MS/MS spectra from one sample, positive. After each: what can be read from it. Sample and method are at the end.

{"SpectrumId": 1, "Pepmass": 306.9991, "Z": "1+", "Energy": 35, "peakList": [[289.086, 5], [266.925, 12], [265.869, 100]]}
Likely inorganic or metal-containing ion. Observed at 18.3 min.

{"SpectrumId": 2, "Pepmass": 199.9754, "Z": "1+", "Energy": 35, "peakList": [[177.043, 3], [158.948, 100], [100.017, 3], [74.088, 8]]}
Likely inorganic or metal-containing ion. A better scan would help confirm this. The spectrum may be mixed. Observed at 18.3 min.

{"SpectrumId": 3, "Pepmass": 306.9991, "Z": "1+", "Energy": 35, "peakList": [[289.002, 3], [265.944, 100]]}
Likely inorganic or metal-containing ion. A better scan would help confirm this. Observed at 18.3 min.

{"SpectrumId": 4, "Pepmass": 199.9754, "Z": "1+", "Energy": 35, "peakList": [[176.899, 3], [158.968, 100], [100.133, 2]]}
Likely inorganic or metal-containing ion. A better scan would help confirm this. The spectrum may be mixed. Observed at 18.3 min.

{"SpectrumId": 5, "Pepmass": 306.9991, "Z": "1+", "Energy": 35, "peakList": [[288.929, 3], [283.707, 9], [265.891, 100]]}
Likely inorganic or metal-containing ion. A better scan would help confirm this. Observed at 18.4 min.

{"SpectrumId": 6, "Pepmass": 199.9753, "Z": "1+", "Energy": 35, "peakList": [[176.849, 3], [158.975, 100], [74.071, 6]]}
Likely inorganic or metal-containing ion. A better scan would help confirm this. The spectrum may be mixed. Observed at 18.4 min.

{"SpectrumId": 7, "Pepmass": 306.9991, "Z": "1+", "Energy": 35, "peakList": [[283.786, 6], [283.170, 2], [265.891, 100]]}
Likely inorganic or metal-containing ion. Observed at 18.4 min.

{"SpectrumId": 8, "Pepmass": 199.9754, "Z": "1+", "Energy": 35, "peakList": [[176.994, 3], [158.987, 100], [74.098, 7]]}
Likely inorganic or metal-containing ion. A better scan would help confirm this. The spectrum may be mixed. Observed at 18.4 min.

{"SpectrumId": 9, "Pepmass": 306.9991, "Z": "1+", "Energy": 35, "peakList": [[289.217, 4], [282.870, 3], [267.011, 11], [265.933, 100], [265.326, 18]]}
Likely inorganic or metal-containing ion. A better scan would help confirm this. Observed at 18.5 min.

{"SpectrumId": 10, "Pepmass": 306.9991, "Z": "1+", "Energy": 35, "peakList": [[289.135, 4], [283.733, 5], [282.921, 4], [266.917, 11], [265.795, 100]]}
Likely inorganic or metal-containing ion. Observed at 18.5 min.

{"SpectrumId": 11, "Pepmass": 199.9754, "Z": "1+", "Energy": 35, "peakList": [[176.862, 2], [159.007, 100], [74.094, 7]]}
Likely inorganic or metal-containing ion. A better scan would help confirm this. The spectrum may be mixed. Observed at 18.5 min.

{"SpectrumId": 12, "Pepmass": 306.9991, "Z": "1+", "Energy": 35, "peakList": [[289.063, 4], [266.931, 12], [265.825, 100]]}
Likely inorganic or metal-containing ion. Observed at 18.6 min.

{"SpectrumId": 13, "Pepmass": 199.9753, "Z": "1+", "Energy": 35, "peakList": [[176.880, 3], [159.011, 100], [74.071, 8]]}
Likely inorganic or metal-containing ion. A better scan would help confirm this. The spectrum may be mixed. Observed at 18.6 min.

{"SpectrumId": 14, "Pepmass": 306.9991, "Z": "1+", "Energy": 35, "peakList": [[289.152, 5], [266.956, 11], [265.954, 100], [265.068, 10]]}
Likely inorganic or metal-containing ion. A better scan would help confirm this. Observed at 18.6 min.

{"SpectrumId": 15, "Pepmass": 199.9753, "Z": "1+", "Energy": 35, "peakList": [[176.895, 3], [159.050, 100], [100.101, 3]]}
Likely inorganic or metal-containing ion. A better scan would help confirm this. The spectrum may be mixed. Observed at 18.6 min.

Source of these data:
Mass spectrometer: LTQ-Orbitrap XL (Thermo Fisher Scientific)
Run details: a blank or control run
Title: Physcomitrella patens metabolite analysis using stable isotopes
